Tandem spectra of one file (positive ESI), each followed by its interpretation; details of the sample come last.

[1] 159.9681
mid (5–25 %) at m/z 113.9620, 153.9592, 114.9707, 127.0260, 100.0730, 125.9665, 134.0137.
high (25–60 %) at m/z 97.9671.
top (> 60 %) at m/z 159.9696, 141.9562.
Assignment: Reads as inorganic or metal-containing ion. tR 0.9 min.

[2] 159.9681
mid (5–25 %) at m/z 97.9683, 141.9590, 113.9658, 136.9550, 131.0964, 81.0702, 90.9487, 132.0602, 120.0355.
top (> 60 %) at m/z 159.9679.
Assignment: Reads as inorganic or metal-containing ion. A better scan would help confirm this. tR 0.9 min.

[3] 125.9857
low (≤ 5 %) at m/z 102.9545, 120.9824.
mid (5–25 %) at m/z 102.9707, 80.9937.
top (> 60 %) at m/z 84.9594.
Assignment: Probably not a sample metabolite as such: magnesium adduct ion, MgC3H4NOS+. tR 0.9 min.

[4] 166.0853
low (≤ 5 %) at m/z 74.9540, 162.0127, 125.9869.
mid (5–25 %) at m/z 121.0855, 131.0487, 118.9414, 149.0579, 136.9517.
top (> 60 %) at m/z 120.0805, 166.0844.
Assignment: Best structure, with high confidence: Phenylalanine, NC(Cc1ccccc1)C(=O)O (C9H11NO2, [M+H]+). A better scan would help confirm this. tR 0.9 min.
Peaks:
120.0805 C8H10N+ phenylalanine immonium
131.0487 C9H7O+ (H2O + NH3 lost)
149.0579 C9H9O2+ (NH3 lost)
166.0844 C9H12NO2+ (precursor)
Chance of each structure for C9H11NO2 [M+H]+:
Phenylalanine, NC(Cc1ccccc1)C(=O)O, p=91%
none of these, p=9%

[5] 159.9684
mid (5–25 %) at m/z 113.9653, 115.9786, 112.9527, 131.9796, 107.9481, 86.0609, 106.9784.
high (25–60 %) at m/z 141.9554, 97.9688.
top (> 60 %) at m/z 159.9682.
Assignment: Reads as inorganic or metal-containing ion. tR 1.0 min.

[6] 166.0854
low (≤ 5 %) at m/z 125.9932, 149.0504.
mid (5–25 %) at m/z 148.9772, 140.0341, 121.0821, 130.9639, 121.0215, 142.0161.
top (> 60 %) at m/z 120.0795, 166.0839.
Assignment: Best structure, with high confidence: Phenylalanine, NC(Cc1ccccc1)C(=O)O (C9H11NO2, [M+H]+). A better scan would help confirm this. tR 1.0 min.
Peaks:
120.0795 C8H10N+ phenylalanine immonium
166.0839 C9H12NO2+ (precursor)
Chance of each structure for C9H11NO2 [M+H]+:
Phenylalanine, NC(Cc1ccccc1)C(=O)O, p=90%
none of these, p=10%

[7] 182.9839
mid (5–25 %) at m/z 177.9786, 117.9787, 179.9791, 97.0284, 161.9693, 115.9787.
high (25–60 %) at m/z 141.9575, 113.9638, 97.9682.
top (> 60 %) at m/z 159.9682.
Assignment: Reads as inorganic or metal-containing ion. tR 1.0 min.

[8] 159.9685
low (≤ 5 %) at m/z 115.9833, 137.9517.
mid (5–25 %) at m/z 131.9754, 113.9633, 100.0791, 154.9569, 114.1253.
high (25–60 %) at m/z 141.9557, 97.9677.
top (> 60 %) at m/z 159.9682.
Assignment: Reads as inorganic or metal-containing ion. tR 1.0 min.

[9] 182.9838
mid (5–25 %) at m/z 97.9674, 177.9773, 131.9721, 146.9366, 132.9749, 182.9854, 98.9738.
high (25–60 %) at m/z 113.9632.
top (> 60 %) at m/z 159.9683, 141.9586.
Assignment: Reads as inorganic or metal-containing ion. tR 1.0 min.

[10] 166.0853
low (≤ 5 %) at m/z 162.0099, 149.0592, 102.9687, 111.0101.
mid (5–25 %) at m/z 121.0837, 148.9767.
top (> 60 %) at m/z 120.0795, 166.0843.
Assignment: [M+H]+ of C9H11NO2, probably Phenylalanine, NC(Cc1ccccc1)C(=O)O. A better scan would help confirm this. tR 1.0 min.
Peaks:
120.0795 C8H10N+ phenylalanine immonium
149.0592 C9H9O2+ (NH3 lost)
166.0843 C9H12NO2+ (precursor)
Chance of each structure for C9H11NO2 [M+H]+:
Phenylalanine, NC(Cc1ccccc1)C(=O)O, p=77%
none of these, p=23%

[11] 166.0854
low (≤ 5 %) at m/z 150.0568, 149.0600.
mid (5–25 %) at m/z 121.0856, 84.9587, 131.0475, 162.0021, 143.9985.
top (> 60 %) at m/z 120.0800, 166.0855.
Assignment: Ion C9H12NO2+, likely [M+H]+ of C9H11NO2; structure open. A better scan would help confirm this. tR 1.0 min.
Peaks:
120.0800 C8H10N+ (CH2O2 lost)
131.0475 C9H7O+ (H2O + NH3 lost)
166.0855 C9H12NO2+ (precursor)
Chance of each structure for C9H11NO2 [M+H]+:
Phenylalanine, NC(Cc1ccccc1)C(=O)O, p=31%
none of these, p=69%

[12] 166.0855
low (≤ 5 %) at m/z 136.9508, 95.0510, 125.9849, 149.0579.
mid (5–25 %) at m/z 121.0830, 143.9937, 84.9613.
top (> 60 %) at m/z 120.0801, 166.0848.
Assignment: Tentative composition C9H12NO2+. A better scan would help confirm this. tR 1.1 min.
Peaks:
120.0801 C8H10N+ (CH2O2 lost)
166.0848 C9H12NO2+ (precursor)
Chance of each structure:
Cinnamic acid, O=C(O)C=Cc1ccccc1 as [M+NH4]+, p=24%
Phenylalanine, NC(Cc1ccccc1)C(=O)O as [M+H]+, p=6%
none of these, p=70%

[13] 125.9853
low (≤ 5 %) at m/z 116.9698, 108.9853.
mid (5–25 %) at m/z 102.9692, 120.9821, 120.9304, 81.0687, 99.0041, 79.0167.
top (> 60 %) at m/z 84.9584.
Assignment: Probably not a sample metabolite as such: calcium adduct ion, CaC3H4NO2+. tR 1.1 min.

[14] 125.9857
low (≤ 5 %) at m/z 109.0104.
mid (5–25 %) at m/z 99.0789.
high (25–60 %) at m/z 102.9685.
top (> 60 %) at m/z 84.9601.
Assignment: Probably not a sample metabolite as such: calcium adduct ion, CaC3H4NO2+. A better scan would help confirm this. tR 1.1 min.

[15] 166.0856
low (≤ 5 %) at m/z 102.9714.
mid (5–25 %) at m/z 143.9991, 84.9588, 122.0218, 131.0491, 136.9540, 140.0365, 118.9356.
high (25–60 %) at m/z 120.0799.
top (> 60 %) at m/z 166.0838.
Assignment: Neutral losses: H2O + NH3 to 131.0491, CH2O2 to 120.0799. By mass alone: 120.0799 C8H10N+. Commonly read as 120.0799 (phenylalanine immonium), though other structures fit. tR 1.1 min.

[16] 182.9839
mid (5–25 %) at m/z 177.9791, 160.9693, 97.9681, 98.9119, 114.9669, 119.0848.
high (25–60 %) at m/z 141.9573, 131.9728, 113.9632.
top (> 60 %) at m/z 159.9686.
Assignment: Reads as inorganic or metal-containing ion. tR 1.2 min.

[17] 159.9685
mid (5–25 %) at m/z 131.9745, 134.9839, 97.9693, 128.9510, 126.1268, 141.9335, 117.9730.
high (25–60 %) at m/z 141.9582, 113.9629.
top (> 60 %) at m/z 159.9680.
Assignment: Reads as inorganic or metal-containing ion. tR 1.2 min.

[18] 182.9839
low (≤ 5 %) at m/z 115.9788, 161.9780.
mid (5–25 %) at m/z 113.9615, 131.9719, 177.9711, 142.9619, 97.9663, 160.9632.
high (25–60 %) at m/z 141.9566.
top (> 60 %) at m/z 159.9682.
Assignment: Reads as inorganic or metal-containing ion. tR 1.2 min.

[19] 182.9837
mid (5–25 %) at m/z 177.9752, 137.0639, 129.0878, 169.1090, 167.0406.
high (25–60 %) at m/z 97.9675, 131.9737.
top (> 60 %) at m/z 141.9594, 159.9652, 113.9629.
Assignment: Reads as inorganic or metal-containing ion. tR 1.2 min.

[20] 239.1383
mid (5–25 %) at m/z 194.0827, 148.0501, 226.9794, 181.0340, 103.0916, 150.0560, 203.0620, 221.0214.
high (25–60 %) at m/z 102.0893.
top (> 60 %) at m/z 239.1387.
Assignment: Tentative composition C12H19N2O3+. tR 1.2 min.

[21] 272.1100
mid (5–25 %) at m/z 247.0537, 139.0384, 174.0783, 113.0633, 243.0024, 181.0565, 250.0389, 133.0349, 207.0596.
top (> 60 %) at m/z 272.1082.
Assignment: Tentative composition C10H19NNaO6+. This ion alone may not settle the call. tR 1.3 min.

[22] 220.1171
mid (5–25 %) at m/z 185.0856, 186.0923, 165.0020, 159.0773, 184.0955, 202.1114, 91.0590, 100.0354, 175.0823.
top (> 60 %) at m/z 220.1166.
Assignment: Tentative composition C9H18NO5+. tR 1.4 min.

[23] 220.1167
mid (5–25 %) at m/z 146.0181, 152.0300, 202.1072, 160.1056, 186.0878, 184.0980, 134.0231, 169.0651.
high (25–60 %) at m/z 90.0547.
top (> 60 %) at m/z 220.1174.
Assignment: Tentative composition C9H18NO5+. tR 1.4 min.

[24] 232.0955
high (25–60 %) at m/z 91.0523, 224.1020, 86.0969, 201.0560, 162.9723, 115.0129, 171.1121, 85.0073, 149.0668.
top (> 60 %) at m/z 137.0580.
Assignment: By mass alone: 86.0969 C5H12N+. Commonly read as 86.0969 (leucine or isoleucine immonium), though other structures fit. tR 1.4 min.

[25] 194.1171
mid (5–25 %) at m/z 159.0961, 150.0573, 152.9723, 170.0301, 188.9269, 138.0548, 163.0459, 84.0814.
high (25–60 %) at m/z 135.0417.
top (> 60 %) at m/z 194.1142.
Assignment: Neutral losses: C4H8 to 138.0548. By mass alone: 138.0548 C7H8NO2+, 84.0814 C5H10N+. Commonly read as 84.0814 (lysine or pipecolate immonium), though other structures fit. tR 1.4 min.

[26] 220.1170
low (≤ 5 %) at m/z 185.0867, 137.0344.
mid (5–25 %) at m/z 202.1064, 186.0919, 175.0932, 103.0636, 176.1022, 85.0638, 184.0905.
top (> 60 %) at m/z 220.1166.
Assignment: Tentative composition C9H18NO5+. tR 1.4 min.

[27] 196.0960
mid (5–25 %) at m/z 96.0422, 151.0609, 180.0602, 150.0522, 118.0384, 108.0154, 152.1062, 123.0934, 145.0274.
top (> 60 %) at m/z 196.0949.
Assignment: Ion C10H14NO3+, likely [M+H]+ of C10H13NO3; structure open. tR 1.4 min.

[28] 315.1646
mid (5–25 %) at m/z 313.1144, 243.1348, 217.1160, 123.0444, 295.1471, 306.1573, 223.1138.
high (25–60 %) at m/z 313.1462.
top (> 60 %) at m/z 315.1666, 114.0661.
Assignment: By mass alone: 123.0444 C7H7O2+. tR 1.5 min.

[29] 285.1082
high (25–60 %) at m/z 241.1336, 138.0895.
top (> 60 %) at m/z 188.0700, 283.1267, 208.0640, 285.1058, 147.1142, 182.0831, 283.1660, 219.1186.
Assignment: Tentative composition C12H17N2O6+. A better scan would help confirm this. tR 1.5 min.

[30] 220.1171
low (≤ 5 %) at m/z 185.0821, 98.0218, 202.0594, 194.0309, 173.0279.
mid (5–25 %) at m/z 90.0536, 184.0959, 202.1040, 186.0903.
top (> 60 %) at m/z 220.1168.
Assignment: Tentatively pantothenic acid, CC(C)(CO)C(O)C(=O)NCCC(=O)O (C9H17NO5, [M+H]+). tR 1.5 min.

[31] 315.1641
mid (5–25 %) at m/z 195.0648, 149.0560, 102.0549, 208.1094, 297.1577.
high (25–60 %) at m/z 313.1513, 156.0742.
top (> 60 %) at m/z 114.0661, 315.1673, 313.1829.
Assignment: By mass alone: 102.0549 C4H8NO2+. tR 1.5 min.

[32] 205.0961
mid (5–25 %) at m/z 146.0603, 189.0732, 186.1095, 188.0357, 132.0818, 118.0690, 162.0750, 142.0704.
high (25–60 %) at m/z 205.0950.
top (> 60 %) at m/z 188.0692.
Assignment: Ion C11H13N2O2+, likely [M+H]+ of C11H12N2O2; structure open. tR 1.5 min.
Peaks:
146.0603 C9H8NO+ (C2H5NO lost)
188.0692 C11H10NO2+ (NH3 lost)
205.0950 C11H13N2O2+ (precursor)
Chance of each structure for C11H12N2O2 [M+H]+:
2-(1H-indol-3-ylmethylamino)acetic acid, O=C(O)CNCc1c[nH]c2ccccc12, p=14%
Tryptophan, NC(Cc1c[nH]c2ccccc12)C(=O)O, p=12%
none of these, p=74%

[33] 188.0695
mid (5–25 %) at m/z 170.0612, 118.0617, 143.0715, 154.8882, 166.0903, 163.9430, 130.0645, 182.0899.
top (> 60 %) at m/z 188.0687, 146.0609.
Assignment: Composition C11H10NO2+; not identified further. tR 1.5 min.

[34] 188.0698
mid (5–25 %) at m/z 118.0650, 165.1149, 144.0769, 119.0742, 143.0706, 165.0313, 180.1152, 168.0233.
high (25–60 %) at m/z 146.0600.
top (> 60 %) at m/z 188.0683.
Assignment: Composition C11H10NO2+; not identified further. tR 1.5 min.

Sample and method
Organism: Mus musculus
MS platform: Bruker impact HD (Q-TOF)
Preparation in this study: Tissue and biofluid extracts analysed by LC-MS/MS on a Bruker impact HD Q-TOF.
Material: feces
Treatment: poly(I:C) (maternal immune stimulation)
Time: embryonic day 17.5
Dataset: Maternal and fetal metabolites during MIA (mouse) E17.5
Keywords: Microbiome, pregnancy, fetomaternal
